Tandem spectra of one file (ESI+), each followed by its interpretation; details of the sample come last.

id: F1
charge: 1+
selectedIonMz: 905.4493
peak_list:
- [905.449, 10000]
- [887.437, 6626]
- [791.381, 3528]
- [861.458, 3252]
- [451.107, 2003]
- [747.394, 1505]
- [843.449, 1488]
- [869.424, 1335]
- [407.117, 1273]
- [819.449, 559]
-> Ion formula probably C45H70NaO17+. Retention 380 s.
Peak assignments: 905.449: precursor | 861.458: C44H70NaO15+ (CO2 lost) | 843.449: C44H68NaO14+ (CH2O3 lost) | 819.449: C42H68NaO14+ (C3H2O3 lost) | 791.381: C39H60NaO15+

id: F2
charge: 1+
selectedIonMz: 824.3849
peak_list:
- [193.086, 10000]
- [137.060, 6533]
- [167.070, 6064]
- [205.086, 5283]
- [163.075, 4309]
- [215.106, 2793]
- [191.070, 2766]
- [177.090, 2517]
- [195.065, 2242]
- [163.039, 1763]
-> Ion C44H58NO14+, likely [M+NH4]+ of C44H54O14; structure open. Retention 417 s.
Peak assignments: 215.106: C14H15O2+ | 205.086: C12H13O3+ | 195.065: C10H11O4+ | 193.086: C11H13O3+ | 191.070: C11H11O3+ | 177.090: C11H13O2+ | 167.070: C9H11O3+ | 163.075: C10H11O2+ | 163.039: C9H7O3+ | 137.060: C8H9O2+

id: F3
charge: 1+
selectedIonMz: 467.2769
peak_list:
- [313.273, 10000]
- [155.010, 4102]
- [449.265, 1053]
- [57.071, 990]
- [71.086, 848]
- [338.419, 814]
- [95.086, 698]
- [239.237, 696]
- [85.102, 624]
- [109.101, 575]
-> Ion formula probably C22H44O8P+. Retention 423 s.
Peak assignments: 449.265: C22H42O7P+ (H2O lost) | 313.273: C19H37O3+ | 239.237: C16H31O+ | 155.010: C3H8O5P+ | 109.101: C8H13+ | 95.086: C7H11+ | 85.102: C6H13+ | 71.086: C5H11+ | 57.071: C4H9+

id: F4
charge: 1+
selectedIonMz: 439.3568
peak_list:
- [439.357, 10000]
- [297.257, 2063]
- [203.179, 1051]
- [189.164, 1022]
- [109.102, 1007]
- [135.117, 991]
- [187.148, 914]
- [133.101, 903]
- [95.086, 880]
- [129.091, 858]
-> Composition C30H47O2+; not identified further. Retention 405 s.
Candidates for C30H48O3 [M+H-H2O]+, with the chance of each: Trametenolic acid, CC(C)=CCCC(C(=O)O)C1CCC2(C)C3=C(CCC12C)C1(C)CCC(O)C(C)(C)C1CC3 (11%) | none of these (89%)
Peak assignments: 439.357: precursor | 203.179: C15H23+ | 189.164: C14H21+ | 187.148: C14H19+ | 135.117: C10H15+ | 133.101: C10H13+ | 129.091: C7H13O2+ | 109.102: C8H13+ | 95.086: C7H11+

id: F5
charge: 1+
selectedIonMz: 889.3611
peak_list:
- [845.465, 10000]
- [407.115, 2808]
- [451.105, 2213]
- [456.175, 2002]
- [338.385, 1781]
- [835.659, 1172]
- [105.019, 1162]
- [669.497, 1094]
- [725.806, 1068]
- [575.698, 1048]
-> By mass alone: 105.019 C3H5O4+. No formula scored well. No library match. Retention 405 s.

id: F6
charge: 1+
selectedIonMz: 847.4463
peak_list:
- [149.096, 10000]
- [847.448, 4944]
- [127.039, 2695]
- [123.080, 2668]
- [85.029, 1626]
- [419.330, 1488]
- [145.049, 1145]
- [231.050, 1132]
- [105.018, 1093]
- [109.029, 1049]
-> Ion formula probably C43H68NaO15+. This ion alone may not settle the call. Retention 381 s.
Peak assignments: 847.448: precursor | 231.050: C9H11O7+ | 149.096: C10H13O+ | 145.049: C6H9O4+ | 127.039: C6H7O3+ | 123.080: C8H11O+ | 109.029: C6H5O2+ | 105.018: C3H5O4+ | 85.029: C4H5O2+

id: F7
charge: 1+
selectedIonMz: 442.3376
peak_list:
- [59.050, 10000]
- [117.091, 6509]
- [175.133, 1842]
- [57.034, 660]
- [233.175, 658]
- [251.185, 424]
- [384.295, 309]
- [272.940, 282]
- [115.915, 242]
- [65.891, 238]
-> Likely PPG (7), CC(O)COC(C)COC(C)COC(C)COC(C)COC(C)COC(C)CO (C21H44O8, [M+NH4]+). Retention 371 s.
Candidates for C21H44O8 [M+NH4]+, with the chance of each: PPG (7), CC(O)COC(C)COC(C)COC(C)COC(C)COC(C)COC(C)CO (85%) | CC(O)COCC(C)OCC(C)OCC(C)OCC(C)OCC(C)OCC(C)O (3%) | none of these (12%)
Peak assignments: 251.185: C12H27O5+ | 233.175: C12H25O4+ | 175.133: C9H19O3+ | 117.091: C6H13O2+ | 59.050: C3H7O+ | 57.034: C3H5O+

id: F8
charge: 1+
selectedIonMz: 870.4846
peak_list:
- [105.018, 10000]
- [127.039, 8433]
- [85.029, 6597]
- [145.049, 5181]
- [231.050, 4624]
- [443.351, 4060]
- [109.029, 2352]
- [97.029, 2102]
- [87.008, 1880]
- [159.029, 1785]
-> Ion C44H72NO16+, likely [M+NH4]+ of C44H68O16; structure open. Retention 391 s.
Peak assignments: 443.351: C29H47O3+ | 231.050: C9H11O7+ | 159.029: C6H7O5+ | 145.049: C6H9O4+ | 127.039: C6H7O3+ | 109.029: C6H5O2+ | 105.018: C3H5O4+ | 97.029: C5H5O2+ | 87.008: C3H3O3+ | 85.029: C4H5O2+

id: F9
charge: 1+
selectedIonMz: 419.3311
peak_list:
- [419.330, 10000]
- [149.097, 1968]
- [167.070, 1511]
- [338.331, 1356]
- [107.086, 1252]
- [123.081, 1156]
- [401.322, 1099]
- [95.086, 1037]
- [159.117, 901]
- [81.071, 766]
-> Composition C30H43O+; not identified further. This scan alone may not settle the call. Retention 375 s.
Peak assignments: 419.330: precursor | 401.322: C30H41+ (H2O lost) | 159.117: C12H15+ | 149.097: C10H13O+ | 123.081: C8H11O+ | 107.086: C8H11+ | 95.086: C7H11+ | 81.071: C6H9+

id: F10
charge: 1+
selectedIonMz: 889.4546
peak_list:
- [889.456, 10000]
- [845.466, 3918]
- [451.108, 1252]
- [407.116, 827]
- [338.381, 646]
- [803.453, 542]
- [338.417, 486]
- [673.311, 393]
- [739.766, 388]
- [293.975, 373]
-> Ion formula probably C45H70NaO16+. Retention 402 s.
Peak assignments: 889.456: precursor | 845.466: C44H70NaO14+ (CO2 lost) | 803.453: C42H68NaO13+ (C3H2O3 lost) | 673.311: C32H49O15+ | 407.116: C14H24NaO12+

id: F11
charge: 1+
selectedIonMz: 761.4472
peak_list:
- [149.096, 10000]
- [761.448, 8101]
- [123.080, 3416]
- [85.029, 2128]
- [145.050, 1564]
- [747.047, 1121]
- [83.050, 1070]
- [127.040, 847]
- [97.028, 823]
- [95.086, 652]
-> By mass alone: 127.040 C6H7O3+, 95.086 C7H11+, 85.029 C4H5O2+, 83.050 C5H7O+. No formula scored well. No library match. Retention 371 s.

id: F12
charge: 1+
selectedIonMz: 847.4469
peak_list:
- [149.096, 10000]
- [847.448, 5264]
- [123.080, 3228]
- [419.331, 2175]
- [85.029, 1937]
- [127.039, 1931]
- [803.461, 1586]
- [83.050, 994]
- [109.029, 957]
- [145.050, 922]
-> Ion formula probably C43H68NaO15+. This ion alone may not settle the call. Retention 382 s.
Peak assignments: 847.448: precursor | 149.096: C10H13O+ | 145.050: C6H9O4+ | 127.039: C6H7O3+ | 123.080: C8H11O+ | 109.029: C6H5O2+ | 85.029: C4H5O2+ | 83.050: C5H7O+

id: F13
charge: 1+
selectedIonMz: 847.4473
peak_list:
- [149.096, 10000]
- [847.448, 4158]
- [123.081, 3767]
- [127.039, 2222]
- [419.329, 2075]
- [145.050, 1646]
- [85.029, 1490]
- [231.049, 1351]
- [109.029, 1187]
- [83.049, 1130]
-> Ion formula probably C41H68NO17+. What was isolated is the M+1 isotope of that ion. Retention 378 s.

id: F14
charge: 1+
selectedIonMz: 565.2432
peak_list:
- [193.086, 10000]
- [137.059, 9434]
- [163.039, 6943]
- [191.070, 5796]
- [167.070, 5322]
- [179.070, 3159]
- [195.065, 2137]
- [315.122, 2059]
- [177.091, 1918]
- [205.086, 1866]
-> Ion formula probably C32H37O9+. Retention 417 s.
Peak assignments: 315.122: C18H19O5+ | 205.086: C12H13O3+ | 195.065: C10H11O4+ | 193.086: C11H13O3+ | 191.070: C11H11O3+ | 179.070: C10H11O3+ | 177.091: C11H13O2+ | 167.070: C9H11O3+ | 163.039: C9H7O3+ | 137.059: C8H9O2+

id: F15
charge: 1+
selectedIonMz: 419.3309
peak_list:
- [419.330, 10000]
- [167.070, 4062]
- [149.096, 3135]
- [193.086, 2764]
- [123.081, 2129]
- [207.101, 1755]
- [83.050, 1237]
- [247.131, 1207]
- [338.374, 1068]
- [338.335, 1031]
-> Composition C30H43O+; not identified further. This scan alone may not settle the call. Retention 389 s.

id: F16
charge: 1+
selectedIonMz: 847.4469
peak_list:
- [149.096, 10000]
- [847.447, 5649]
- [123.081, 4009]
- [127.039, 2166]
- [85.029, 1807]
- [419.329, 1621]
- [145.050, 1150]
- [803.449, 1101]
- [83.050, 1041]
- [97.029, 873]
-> Ion formula probably C43H68NaO15+. This ion alone may not settle the call. Retention 381 s.
Peak assignments: 847.447: precursor | 419.329: C28H44NaO+ | 149.096: C10H13O+ | 145.050: C6H9O4+ | 127.039: C6H7O3+ | 123.081: C8H11O+ | 97.029: C5H5O2+ | 85.029: C4H5O2+ | 83.050: C5H7O+

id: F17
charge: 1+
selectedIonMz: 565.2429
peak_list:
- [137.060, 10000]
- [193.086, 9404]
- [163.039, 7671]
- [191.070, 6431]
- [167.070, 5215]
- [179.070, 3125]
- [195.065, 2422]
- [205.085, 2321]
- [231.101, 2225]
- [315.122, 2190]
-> Ion formula probably C32H37O9+. Retention 418 s.
Peak assignments: 315.122: C18H19O5+ | 231.101: C14H15O3+ | 205.085: C12H13O3+ | 195.065: C10H11O4+ | 193.086: C11H13O3+ | 191.070: C11H11O3+ | 179.070: C10H11O3+ | 167.070: C9H11O3+ | 163.039: C9H7O3+ | 137.060: C8H9O2+

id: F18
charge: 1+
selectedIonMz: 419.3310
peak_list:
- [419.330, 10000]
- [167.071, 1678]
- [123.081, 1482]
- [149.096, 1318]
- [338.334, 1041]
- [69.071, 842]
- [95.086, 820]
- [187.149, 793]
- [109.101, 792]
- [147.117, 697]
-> Composition C30H43O+; not identified further. May be an in-source fragment. Retention 374 s.
Peak assignments: 419.330: precursor | 187.149: C14H19+ | 149.096: C10H13O+ | 147.117: C11H15+ | 123.081: C8H11O+ | 109.101: C8H13+ | 95.086: C7H11+ | 69.071: C5H9+

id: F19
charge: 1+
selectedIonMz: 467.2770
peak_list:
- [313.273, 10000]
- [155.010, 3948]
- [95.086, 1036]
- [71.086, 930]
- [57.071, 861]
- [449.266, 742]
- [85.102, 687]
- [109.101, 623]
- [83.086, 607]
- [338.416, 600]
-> Ion formula probably C22H44O8P+. Retention 422 s.
Peak assignments: 449.266: C22H42O7P+ (H2O lost) | 313.273: C19H37O3+ | 155.010: C3H8O5P+ | 109.101: C8H13+ | 95.086: C7H11+ | 85.102: C6H13+ | 83.086: C6H11+ | 71.086: C5H11+ | 57.071: C4H9+

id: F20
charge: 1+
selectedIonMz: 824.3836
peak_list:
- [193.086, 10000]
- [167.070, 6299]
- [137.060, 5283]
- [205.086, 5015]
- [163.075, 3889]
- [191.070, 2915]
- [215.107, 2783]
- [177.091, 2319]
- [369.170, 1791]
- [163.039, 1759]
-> Ion C44H58NO14+, likely [M+NH4]+ of C44H54O14; structure open. Retention 419 s.
Peak assignments: 369.170: C22H25O5+ | 215.107: C14H15O2+ | 205.086: C12H13O3+ | 193.086: C11H13O3+ | 191.070: C11H11O3+ | 177.091: C11H13O2+ | 167.070: C9H11O3+ | 163.075: C10H11O2+ | 163.039: C9H7O3+ | 137.060: C8H9O2+

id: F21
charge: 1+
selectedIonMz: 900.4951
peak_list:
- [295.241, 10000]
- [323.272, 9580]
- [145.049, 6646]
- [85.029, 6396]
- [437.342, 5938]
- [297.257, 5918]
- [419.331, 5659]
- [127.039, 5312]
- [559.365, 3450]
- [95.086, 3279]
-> Ion formula probably C45H74NO17+. Retention 372 s.
Peak assignments: 559.365: C33H51O7+ | 437.342: C30H45O2+ | 419.331: C30H43O+ | 323.272: C24H35+ | 297.257: C22H33+ | 295.241: C22H31+ | 145.049: C6H9O4+ | 127.039: C6H7O3+ | 95.086: C7H11+ | 85.029: C4H5O2+

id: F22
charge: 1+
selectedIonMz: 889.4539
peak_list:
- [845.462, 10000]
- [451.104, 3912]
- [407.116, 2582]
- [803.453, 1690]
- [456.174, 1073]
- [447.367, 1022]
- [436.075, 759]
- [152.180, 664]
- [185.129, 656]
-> Ion formula probably C45H70NaO16+. Retention 403 s.
Peak assignments: 803.453: C42H68NaO13+ (C3H2O3 lost) | 451.104: C24H19O9+ | 447.367: C25H51O6+ | 407.116: C14H24NaO12+

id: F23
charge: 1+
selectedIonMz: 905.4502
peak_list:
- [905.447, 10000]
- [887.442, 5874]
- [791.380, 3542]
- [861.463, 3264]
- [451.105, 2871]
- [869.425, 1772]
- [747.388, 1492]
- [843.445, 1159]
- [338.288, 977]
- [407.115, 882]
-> Ion formula probably C45H70NaO17+. Retention 379 s.
Peak assignments: 905.447: precursor | 887.442: C45H68NaO16+ (H2O lost) | 861.463: C44H70NaO15+ (CO2 lost) | 791.380: C39H60NaO15+

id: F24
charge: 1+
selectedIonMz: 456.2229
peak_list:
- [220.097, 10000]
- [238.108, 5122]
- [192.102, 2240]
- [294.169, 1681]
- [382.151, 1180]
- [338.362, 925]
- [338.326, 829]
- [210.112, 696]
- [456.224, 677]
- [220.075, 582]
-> Candidate ion formulas, none certain: C22H34NO9+ (score 0.73, explains 79%). Top candidate: [M+NH4]+ of C22H30O9. If C22H34NO9+: main product ions: 382.151 C18H24NO8+, 238.108 C12H16NO4+, 220.097 C12H14NO3+, 220.075 C15H10NO+, 192.102 C11H14NO2+. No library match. Retention 391 s.

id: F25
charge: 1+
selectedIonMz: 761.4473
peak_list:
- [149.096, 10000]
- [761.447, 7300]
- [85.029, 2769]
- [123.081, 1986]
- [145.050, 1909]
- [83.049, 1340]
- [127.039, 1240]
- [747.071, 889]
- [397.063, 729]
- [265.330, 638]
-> By mass alone: 123.081 C8H11O+, 85.029 C4H5O2+, 83.049 C5H7O+. No formula scored well. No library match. Retention 370 s.

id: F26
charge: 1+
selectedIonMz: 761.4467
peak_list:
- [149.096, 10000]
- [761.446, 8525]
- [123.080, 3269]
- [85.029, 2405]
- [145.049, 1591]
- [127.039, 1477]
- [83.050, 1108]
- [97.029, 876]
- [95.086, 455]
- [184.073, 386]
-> By mass alone: 97.029 C5H5O2+, 85.029 C4H5O2+, 83.050 C5H7O+. No formula scored well. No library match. Retention 373 s.

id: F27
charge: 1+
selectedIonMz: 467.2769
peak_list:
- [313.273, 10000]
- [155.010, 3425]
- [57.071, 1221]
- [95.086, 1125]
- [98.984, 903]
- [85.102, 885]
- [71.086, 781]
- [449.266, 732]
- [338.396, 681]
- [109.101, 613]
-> Ion formula probably C22H44O8P+. Retention 423 s.
Peak assignments: 449.266: C22H42O7P+ (H2O lost) | 313.273: C19H37O3+ | 155.010: C3H8O5P+ | 109.101: C8H13+ | 98.984: H4O4P+ | 95.086: C7H11+ | 85.102: C6H13+ | 71.086: C5H11+ | 57.071: C4H9+

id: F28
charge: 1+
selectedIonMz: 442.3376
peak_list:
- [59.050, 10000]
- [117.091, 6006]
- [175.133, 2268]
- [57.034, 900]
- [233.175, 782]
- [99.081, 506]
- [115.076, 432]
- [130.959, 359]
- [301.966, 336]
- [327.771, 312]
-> Likely PPG (7), CC(O)COC(C)COC(C)COC(C)COC(C)COC(C)COC(C)CO (C21H44O8, [M+NH4]+). Retention 372 s.
Candidates for C21H44O8 [M+NH4]+, with the chance of each: PPG (7), CC(O)COC(C)COC(C)COC(C)COC(C)COC(C)COC(C)CO (85%) | CC(O)COCC(C)OCC(C)OCC(C)OCC(C)OCC(C)OCC(C)O (3%) | none of these (12%)
Peak assignments: 233.175: C12H25O4+ | 175.133: C9H19O3+ | 117.091: C6H13O2+ | 115.076: C6H11O2+ | 99.081: C6H11O+ | 59.050: C3H7O+ | 57.034: C3H5O+

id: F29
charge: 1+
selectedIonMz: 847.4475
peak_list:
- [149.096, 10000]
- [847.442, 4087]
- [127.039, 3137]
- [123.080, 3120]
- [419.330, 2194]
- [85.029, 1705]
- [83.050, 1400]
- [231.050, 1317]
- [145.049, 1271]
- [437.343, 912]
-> By mass alone: 85.029 C4H5O2+, 83.050 C5H7O+. No formula scored well. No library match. Retention 379 s.

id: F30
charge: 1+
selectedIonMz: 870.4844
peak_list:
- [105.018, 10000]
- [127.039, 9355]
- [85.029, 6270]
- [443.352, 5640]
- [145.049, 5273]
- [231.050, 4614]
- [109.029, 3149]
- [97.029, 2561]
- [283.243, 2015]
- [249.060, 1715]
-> Ion C44H72NO16+, likely [M+NH4]+ of C44H68O16; structure open. Retention 392 s.
Peak assignments: 443.352: C29H47O3+ | 283.243: C21H31+ | 249.060: C9H13O8+ | 231.050: C9H11O7+ | 145.049: C6H9O4+ | 127.039: C6H7O3+ | 109.029: C6H5O2+ | 105.018: C3H5O4+ | 97.029: C5H5O2+ | 85.029: C4H5O2+

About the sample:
Organism or sample type: Alpinia officinarum
Mass spectrometer: Orbitrap Fusion
Study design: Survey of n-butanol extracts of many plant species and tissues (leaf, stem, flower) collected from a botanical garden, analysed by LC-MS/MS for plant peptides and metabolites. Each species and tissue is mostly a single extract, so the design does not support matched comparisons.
Material: leaf
Setting: botanical garden, adult live plants
Study: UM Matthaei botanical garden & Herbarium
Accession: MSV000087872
